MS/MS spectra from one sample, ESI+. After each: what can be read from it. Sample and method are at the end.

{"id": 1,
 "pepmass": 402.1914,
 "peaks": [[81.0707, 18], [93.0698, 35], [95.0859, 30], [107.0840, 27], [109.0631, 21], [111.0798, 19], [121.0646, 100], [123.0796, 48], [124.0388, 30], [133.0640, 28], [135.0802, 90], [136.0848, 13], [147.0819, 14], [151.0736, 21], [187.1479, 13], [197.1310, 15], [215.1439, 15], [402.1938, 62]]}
Fragments with one fitting formula: 135.0802 C9H11O+, 133.0640 C9H9O+, 124.0388 C6H6NO2+, 121.0646 C8H9O+, 111.0798 C7H11O+, 95.0859 C7H11+, 93.0698 C7H9+. tR 175 s.

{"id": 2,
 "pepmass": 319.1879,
 "peaks": [[97.0636, 3], [107.0855, 2, "C8H11+"], [113.9656, 1], [120.0813, 1], [123.0788, 2], [143.0862, 1, "C11H11+"], [153.0519, 1, "C6H10NaO3+"], [157.1019, 1], [184.0744, 1], [217.1185, 1, "C12H18NaO2+"], [218.1284, 1], [281.0157, 1], [283.0346, 5], [289.1772, 23, "C16H26NaO3+ loss of CH2O"], [290.1833, 3], [301.0462, 2], [301.1449, 2], [319.1890, 100, "C17H28NaO4+ (precursor)"]]}
Best ion formula, uncertain: C17H28NaO4+. A better scan would help confirm this. Confidence 0.79. tR 212 s.

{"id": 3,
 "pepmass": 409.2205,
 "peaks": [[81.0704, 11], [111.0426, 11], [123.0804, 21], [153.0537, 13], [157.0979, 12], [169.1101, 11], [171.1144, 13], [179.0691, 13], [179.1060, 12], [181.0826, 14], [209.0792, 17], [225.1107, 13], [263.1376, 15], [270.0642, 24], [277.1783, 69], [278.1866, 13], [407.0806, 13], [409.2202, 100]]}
Neutral losses: C5H8O4 to 277.1783. tR 219 s.

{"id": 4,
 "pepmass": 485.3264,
 "peaks": [[107.0851, 28, "C8H11+"], [133.1002, 9, "C10H13+"], [159.1160, 10, "C12H15+"], [229.1199, 8], [231.1379, 17, "C15H19O2+"], [239.1419, 9, "C17H19O+"], [249.1500, 12], [253.1581, 8, "C18H21O+"], [281.1534, 10, "C19H21O2+"], [283.2062, 8], [299.1642, 56, "C19H23O3+"], [300.1676, 14], [307.2053, 9, "C22H27O+"], [325.2159, 12, "C22H29O2+"], [449.3054, 17, "C30H41O3+ loss of 2 H2O"], [467.3163, 88], [468.3185, 32], [485.3270, 100, "C30H45O5+ (precursor)"]]}
Composition C30H45O5+; not identified further. Confidence 0.99. tR 238 s.
Ranked candidates for C30H44O5 [M+H]+: Ganoleuconin H, CC(CCC=C(CO)CO)C1CCC2(C)C3=C(C(=O)CC12C)C1(C)CCC(=O)C(C)(C)C1CC3=O (6%) | CC(C)=CC1CC(C)(O)C2C(CC3(C)C4CC=C5C(CC(O)C(=O)C5(C)C)C4(C)C(=O)CC23C)O1 (3%) | CC(C)=CC1CC(C2C(O)CC3(C)C4=CC(=O)C5C(C)(C)C(O)CCC5(C)C4CCC23C)C(=O)O1 (3%) | something else (88%)

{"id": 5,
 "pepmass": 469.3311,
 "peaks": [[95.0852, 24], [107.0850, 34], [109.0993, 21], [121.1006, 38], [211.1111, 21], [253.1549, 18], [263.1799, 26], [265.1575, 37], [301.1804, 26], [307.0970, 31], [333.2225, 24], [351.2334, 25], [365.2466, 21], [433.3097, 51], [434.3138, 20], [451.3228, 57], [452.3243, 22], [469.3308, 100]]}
Composition C30H45O4+; not identified further. tR 236 s.

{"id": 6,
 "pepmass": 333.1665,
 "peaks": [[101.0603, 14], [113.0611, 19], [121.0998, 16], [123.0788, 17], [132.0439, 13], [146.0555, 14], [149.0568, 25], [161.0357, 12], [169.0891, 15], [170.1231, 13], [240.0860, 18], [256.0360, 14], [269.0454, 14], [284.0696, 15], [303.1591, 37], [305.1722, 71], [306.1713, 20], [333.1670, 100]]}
Best ion formula, uncertain: C17H26NaO5+. This ion alone may not settle the call. tR 186 s.

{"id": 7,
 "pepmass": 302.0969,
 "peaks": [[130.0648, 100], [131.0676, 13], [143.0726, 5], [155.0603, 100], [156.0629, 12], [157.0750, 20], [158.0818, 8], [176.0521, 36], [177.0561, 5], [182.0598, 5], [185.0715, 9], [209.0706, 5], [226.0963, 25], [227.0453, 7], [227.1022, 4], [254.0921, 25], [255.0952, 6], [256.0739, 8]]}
Neutral losses: CH4S to 254.0921. Fragments with one fitting formula: 155.0603 C10H7N2+, 130.0648 C9H8N+. tR 187 s.

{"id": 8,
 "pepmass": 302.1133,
 "peaks": [[97.0634, 10], [117.0560, 11, "C8H7N+•"], [130.0644, 100, "C9H8N+"], [155.0596, 76, "C10H7N2+"], [156.0672, 36, "C10H8N2+•"], [157.0753, 50, "C10H9N2+"], [158.0780, 12], [169.0826, 11], [185.0722, 16], [198.0411, 15, "C11H6N2O2+•"], [202.1100, 12, "C12H14N2O+•"], [212.0817, 53, "C12H10N3O+ loss of C3H6O3"], [213.0816, 20], [240.0765, 58, "C13H10N3O2+ loss of C2H6O2"], [241.0835, 69, "C13H11N3O2+•"], [242.0910, 13, "C13H12N3O2+ loss of C2H4O2"], [265.0276, 12], [287.0619, 11]]}
Best ion formula, uncertain: C15H16N3O4+. Confidence 0.78. tR 170 s.
Ranked candidates for C15H15N3O4 [M+H]+: 2-[(4-methyl-2-quinolinyl)hydrazinylidene]pentanedioic acid, Cc1cc(NN=C(CCC(=O)O)C(=O)O)nc2ccccc12 (14%) | CON1C(=O)C(CO)NC(=O)C1=Cc1c[nH]c2ccccc12 (in silico) (3%) | something else (83%)

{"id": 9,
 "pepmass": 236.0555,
 "peaks": [[144.0437, 17, "C9H6NO+ loss of C2H4O4"], [172.0382, 40, "C10H6NO2+ loss of CH2O2 + H2O"], [173.0420, 5], [190.0490, 18, "C10H8NO3+ loss of CH2O2"], [191.0693, 18], [200.0340, 100, "C11H6NO3+ loss of 2 H2O"], [201.0365, 10], [218.0445, 25, "C11H8NO4+ loss of H2O"]]}
C11H10NO5+; most likely C11H9NO5 as [M+H]+. No structure assigned. Confidence 0.80. tR 179 s.

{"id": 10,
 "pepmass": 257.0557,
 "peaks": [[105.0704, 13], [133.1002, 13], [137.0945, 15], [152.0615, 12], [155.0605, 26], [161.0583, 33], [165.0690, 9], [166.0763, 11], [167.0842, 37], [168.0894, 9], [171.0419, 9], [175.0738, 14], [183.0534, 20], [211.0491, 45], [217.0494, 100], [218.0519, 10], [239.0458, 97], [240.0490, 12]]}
C13H9N2O4+; most likely C13H8N2O4 as [M+H]+. No structure assigned. tR 204 s.

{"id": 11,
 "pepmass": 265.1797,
 "peaks": [[79.0544, 27, "C6H7+"], [81.0698, 53, "C6H9+"], [91.0543, 28, "C7H7+"], [105.0703, 23, "C8H9+"], [107.0852, 54, "C8H11+"], [109.1009, 64, "C8H13+"], [119.0851, 37, "C9H11+"], [125.0959, 21, "C8H13O+"], [131.0849, 42, "C10H11+"], [133.1012, 17, "C10H13+"], [135.0793, 34, "C9H11O+"], [137.0953, 100, "C9H13O+"], [145.1010, 19, "C11H13+"], [159.1173, 17, "C12H15+"], [173.1319, 22, "C13H17+ loss of C3H8O3"], [187.1112, 21, "C13H15O+ loss of C3H10O2"], [201.1275, 25, "C14H17O+ loss of C2H8O2"], [247.1332, 42]]}
C16H25O3+; most likely C16H24O3 as [M+H]+. No structure assigned. Confidence 0.82. tR 230 s.

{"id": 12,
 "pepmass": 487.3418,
 "peaks": [[95.0856, 17, "C7H11+"], [107.0850, 14, "C8H11+"], [121.1001, 17, "C9H13+"], [239.1427, 15, "C17H19O+"], [241.1579, 17, "C17H21O+"], [253.1573, 15, "C18H21O+"], [265.1578, 17, "C19H21O+"], [321.2216, 14], [339.2345, 15], [351.2327, 24], [357.2417, 29, "C23H33O3+"], [369.2428, 34, "C24H33O3+"], [433.3099, 25, "C30H41O2+ loss of 3 H2O"], [439.3206, 37, "C29H43O3+ loss of CH4O2"], [451.3203, 50, "C30H43O3+ loss of 2 H2O"], [469.3319, 100], [470.3355, 42], [487.3419, 27, "C30H47O5+ (precursor)"]]}
C30H47O5+; most likely C30H46O5 as [M+H]+. No structure assigned. Confidence 0.82. tR 236 s.

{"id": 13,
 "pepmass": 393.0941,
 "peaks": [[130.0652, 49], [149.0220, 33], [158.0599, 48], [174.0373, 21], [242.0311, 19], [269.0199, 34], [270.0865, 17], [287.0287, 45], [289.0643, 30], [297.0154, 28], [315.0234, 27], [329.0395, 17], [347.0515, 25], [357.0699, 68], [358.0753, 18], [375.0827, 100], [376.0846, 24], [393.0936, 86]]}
Neutral losses: H2O to 375.0827, C2H6O to 347.0515. Fragments with one fitting formula: 130.0652 C9H8N+. tR 172 s.

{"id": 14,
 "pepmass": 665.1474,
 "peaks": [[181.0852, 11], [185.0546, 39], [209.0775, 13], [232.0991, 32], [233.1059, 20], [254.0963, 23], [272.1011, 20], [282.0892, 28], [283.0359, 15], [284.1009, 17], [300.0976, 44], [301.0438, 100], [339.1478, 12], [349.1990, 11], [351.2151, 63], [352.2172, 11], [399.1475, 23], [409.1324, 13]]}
No confident match or formula. tR 217 s.

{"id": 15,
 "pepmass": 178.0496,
 "peaks": [[91.0175, 14], [104.0490, 11, "C7H6N+ loss of C2H2O3"], [106.0280, 26, "C6H4NO+ loss of C3H4O2"], [132.0439, 100, "C8H6NO+ loss of CH2O2"], [133.0470, 9], [160.0418, 77], [161.0431, 7], [178.0492, 91, "C9H8NO3+ (precursor)"]]}
Best ion formula, uncertain: C9H8NO3+. The call may need more than this one scan. Confidence 0.81. tR 173 s.
Ranked candidates for C9H7NO3 [M+H]+: 4,8-dihydroxy-1H-quinolin-2-one, O=c1cc(O)c2cccc(O)c2[nH]1 (6%) | 4,6-dihydroxy-1H-quinolin-2-one, O=c1cc(O)c2cc(O)ccc2[nH]1 (5%) | something else (89%)

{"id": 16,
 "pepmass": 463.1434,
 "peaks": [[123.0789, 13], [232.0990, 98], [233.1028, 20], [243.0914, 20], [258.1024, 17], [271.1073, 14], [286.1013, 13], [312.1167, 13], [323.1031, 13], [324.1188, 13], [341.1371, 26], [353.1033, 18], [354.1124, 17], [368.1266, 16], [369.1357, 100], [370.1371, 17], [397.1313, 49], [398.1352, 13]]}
Ranked ion formulas (unconfirmed): C24H23N4O4S+ (score 0.30, explains 96%). tR 240 s.

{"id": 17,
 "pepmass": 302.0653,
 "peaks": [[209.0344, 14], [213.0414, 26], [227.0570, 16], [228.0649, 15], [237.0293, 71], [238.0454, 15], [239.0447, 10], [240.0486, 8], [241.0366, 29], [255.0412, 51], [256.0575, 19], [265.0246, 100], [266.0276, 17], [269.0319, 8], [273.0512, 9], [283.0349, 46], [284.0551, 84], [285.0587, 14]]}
Neutral losses: H2O to 284.0551, C2H2O3 to 228.0649. tR 208 s.

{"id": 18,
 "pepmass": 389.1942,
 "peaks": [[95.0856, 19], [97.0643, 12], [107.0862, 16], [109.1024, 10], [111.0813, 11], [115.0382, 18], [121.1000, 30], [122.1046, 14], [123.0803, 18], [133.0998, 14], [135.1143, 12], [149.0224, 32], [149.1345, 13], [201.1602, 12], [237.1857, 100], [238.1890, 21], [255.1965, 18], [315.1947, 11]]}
Fragments with one fitting formula: 115.0382 C5H7O3+, 97.0643 C6H9O+, 95.0856 C7H11+. tR 218 s.

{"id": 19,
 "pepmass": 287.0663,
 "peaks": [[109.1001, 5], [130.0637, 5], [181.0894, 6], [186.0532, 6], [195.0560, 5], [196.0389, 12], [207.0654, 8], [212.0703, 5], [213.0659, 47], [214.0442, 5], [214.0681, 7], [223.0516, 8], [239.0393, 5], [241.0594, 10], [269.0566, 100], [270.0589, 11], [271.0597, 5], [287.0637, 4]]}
Ranked ion formulas (unconfirmed): C9H16N2NaO5S+ (score 0.10, explains 52%). Neutral losses: C2H2O3 to 213.0659. tR 203 s.

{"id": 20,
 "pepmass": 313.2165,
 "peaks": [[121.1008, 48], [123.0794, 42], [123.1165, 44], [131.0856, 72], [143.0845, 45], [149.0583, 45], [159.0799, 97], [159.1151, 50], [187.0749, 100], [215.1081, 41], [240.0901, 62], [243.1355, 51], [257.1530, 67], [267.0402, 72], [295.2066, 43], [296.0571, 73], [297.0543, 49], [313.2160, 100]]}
Composition C21H29O2+; not identified further. tR 223 s.

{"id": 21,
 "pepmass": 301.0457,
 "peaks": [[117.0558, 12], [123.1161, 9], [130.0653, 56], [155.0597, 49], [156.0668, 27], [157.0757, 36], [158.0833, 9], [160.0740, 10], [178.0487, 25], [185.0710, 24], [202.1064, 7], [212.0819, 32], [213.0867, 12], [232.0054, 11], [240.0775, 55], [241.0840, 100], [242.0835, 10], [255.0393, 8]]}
C14H9N2O6+; most likely C14H8N2O6 as [M+H]+. No structure assigned. tR 169 s.

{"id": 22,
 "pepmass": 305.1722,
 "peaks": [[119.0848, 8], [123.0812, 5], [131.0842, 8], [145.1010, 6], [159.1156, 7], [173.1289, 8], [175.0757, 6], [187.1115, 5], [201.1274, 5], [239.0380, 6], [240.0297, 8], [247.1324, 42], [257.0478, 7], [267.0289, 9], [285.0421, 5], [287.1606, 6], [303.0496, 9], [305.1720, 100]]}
Best ion formula, uncertain: C16H26NaO4+. tR 230 s.

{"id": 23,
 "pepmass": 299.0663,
 "peaks": [[211.0499, 11, "C12H7N2O2+ loss of C3H4O3"], [212.0580, 17, "C12H8N2O2+•"], [224.0345, 63], [225.0373, 4], [237.0294, 11], [239.0452, 100, "C13H7N2O3+ loss of C2H4O2"], [240.0502, 21], [242.0447, 12, "C13H8NO4+ loss of C2H3NO"], [255.0402, 9, "C13H7N2O4+ loss of C2H4O"], [257.0555, 10, "C13H9N2O4+ loss of C2H2O"], [265.0245, 17], [283.0351, 10]]}
Best ion formula, uncertain: C15H11N2O5+. Confidence 0.80. tR 215 s.
Ranked candidates for C15H10N2O5 [M+H]+: Carboxyexfoliazone, CC(=O)Nc1cc2nc3cc(C(=O)O)ccc3oc-2cc1=O (14%) | methyl 2-amino-9-formyl-3-oxophenoxazine-1-carboxylate, COC(=O)c1c2nc3c(C=O)cccc3oc-2cc(=O)c1N (11%) | something else (75%)

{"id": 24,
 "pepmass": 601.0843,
 "peaks": [[265.0241, 5], [283.0351, 17], [301.0458, 100, "C14H9N2O6+"], [302.0487, 16]]}
C28H17N4O12+; most likely C14H8N2O6 as [2M+H]+. No structure assigned. This ion alone may not settle the call. Confidence 0.89. tR 195 s.

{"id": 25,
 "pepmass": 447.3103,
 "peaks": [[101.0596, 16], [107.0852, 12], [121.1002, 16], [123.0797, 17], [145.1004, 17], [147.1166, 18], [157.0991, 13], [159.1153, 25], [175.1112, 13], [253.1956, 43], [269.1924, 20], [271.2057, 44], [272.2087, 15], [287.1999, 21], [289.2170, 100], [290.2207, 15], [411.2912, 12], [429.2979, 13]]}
Composition C27H43O5+; not identified further. tR 221 s.

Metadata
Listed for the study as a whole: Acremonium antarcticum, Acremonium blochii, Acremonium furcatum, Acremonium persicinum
MS platform: impact HD
Preparation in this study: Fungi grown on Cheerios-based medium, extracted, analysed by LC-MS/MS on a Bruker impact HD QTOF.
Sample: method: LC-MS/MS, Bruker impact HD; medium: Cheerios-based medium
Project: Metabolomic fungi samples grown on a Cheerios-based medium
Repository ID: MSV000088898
